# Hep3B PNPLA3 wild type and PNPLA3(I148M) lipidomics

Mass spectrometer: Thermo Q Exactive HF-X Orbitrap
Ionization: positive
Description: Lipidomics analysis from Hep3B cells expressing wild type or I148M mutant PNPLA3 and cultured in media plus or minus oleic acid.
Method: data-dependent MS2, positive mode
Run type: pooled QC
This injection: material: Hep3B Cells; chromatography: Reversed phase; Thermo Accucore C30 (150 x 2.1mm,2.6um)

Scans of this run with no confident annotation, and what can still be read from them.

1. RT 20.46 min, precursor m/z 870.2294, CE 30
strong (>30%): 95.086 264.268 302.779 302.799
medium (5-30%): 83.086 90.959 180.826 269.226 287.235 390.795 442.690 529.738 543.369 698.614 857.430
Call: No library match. Formula: undetermined.

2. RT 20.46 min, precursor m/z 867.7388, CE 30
strong (>30%): 81.070 [C6H9+] 95.086 [C7H11+] 109.101 [C8H13+] 563.502 [C34H68NaO4+] 585.483 867.739 [C54H100NaO6+ precursor]
medium (5-30%): 67.055 [C5H7+] 69.070 [C5H9+] 71.086 [C5H11+] 83.086 [C6H11+] 85.102 [C6H13+] 97.101 [C7H13+] 110.105 111.117 [C8H15+] 121.101 [C9H13+] 123.117 [C9H15+] 135.116 [C10H15+] 137.132 151.148 [C11H19+] 163.148 [C12H19+] 225.221 [C15H29O+] 247.241 265.253 [C18H33O+] 275.731 294.031 302.782 302.804 354.806 577.517 [C35H70NaO4+] 589.517 [C36H70NaO4+] 599.498 603.532 [C37H72NaO4+] 611.501 [C38H68NaO4+] 625.514 702.922 729.780
Call: Ion formula probably C54H100NaO6+. Class: Glycerolipids.

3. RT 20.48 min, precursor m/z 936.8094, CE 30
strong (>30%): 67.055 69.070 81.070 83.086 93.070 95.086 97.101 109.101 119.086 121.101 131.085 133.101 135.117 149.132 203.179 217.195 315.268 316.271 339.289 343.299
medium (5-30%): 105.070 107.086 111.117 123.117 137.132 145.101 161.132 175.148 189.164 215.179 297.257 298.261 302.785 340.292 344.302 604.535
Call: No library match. Formula: undetermined.

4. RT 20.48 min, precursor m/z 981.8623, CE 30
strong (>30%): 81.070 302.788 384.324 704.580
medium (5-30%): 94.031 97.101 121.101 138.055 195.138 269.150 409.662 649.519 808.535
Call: Ion formula probably C63H114NO6+. What was isolated is the M+1 isotope of that ion.

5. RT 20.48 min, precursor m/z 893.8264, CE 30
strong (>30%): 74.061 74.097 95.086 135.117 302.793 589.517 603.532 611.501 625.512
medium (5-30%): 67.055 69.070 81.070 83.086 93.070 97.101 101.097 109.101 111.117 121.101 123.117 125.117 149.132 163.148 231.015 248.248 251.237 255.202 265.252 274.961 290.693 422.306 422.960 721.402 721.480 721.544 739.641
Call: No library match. Formula: undetermined. The spectrum may be mixed.

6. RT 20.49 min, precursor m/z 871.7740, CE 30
strong (>30%): 67.055 [C5H7+] 69.070 [C5H9+] 81.070 [C6H9+] 83.086 [C6H11+] 95.086 [C7H11+] 97.102 [C7H13+] 109.101 [C8H13+] 111.117 [C8H15+] 121.101 [C9H13+] 123.117 [C9H15+] 135.117 [C10H15+] 149.132 [C11H17+] 589.517
medium (5-30%): 71.086 [C5H11+] 79.055 [C6H7+] 85.101 [C6H13+] 93.070 [C7H9+] 97.065 [C6H9O+] 107.086 [C8H11+] 111.081 [C7H11O+] 125.132 [C9H17+] 137.132 [C10H17+] 139.111 [C9H15O+] 151.148 [C11H19+] 153.127 [C10H17O+] 163.147 165.164 [C12H21+] 193.158 212.134 233.225 247.241 265.252 302.790 339.287 432.177 603.532
Call: Ion formula probably C56H103O6+.

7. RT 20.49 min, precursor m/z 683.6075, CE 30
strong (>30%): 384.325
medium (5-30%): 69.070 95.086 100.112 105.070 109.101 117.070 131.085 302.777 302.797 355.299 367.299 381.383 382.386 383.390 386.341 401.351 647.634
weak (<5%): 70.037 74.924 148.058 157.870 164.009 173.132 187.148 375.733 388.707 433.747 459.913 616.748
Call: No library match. Candidate ion formulas, none certain: C42H84O4P+ (score 0.09, explains 51%).

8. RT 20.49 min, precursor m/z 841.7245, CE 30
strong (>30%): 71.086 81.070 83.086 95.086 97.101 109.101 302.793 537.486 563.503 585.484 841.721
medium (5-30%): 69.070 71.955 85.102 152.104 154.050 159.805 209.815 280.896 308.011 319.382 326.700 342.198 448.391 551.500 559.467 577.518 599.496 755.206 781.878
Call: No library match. Formula: undetermined.

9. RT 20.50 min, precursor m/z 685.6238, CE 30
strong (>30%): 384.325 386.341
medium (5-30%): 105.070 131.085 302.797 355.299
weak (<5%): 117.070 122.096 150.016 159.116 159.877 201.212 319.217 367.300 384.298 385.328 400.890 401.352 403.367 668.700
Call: Ion formula probably C44H81N2O3+.

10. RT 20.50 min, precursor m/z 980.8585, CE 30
strong (>30%): 69.070 [C5H9+] 81.070 [C6H9+] 83.086 [C6H11+] 93.070 [C7H9+] 95.086 [C7H11+] 97.101 [C7H13+] 107.086 [C8H11+] 109.101 [C8H13+] 121.101 [C9H13+] 133.101 [C10H13+] 135.117 [C10H15+] 302.791
medium (5-30%): 79.055 [C6H7+] 91.055 [C7H7+] 94.074 96.089 98.105 105.070 [C8H9+] 119.086 [C9H11+] 123.117 [C9H15+] 131.086 [C10H11+] 137.132 [C10H17+] 145.101 [C11H13+] 147.117 [C11H15+] 149.132 [C11H17+] 161.132 171.117 [C13H15+] 175.148 [C13H19+] 262.717 265.253 [C18H33O+] 343.298 344.303 602.520 680.567 683.580 703.309
Call: Likely formula C63H110O6 ([M+NH4]+, ion C63H114NO6+).

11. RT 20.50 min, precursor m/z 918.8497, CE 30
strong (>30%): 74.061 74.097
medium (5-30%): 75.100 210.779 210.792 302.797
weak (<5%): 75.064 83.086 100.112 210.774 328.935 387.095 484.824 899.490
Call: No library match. Formula: undetermined.

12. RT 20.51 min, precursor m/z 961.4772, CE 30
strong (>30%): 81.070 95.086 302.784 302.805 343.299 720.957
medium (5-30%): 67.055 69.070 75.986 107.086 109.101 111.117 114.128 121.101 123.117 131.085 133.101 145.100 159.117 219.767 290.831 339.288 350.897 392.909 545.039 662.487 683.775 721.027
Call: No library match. Formula: undetermined.

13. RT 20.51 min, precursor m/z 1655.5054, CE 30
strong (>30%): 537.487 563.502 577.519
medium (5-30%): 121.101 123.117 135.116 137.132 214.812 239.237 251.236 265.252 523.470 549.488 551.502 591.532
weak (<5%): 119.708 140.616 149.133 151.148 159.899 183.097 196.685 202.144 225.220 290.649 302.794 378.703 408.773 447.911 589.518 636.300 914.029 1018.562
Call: The ion is C104H200NO12+. This ion alone may not settle the call. Some main peaks are unassigned, so the spectrum may be mixed.

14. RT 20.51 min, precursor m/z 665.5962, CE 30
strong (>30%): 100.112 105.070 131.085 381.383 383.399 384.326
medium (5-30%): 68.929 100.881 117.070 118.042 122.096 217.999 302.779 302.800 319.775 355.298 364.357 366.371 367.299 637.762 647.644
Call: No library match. Formula: undetermined.

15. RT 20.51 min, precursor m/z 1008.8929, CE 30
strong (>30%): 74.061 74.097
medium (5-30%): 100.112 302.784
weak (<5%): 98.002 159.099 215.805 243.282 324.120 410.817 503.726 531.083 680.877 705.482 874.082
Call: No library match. Formula: undetermined.

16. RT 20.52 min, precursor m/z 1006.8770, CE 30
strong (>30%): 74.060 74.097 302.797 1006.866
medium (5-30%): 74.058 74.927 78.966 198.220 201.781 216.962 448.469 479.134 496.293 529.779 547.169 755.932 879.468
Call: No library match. Formula: undetermined.
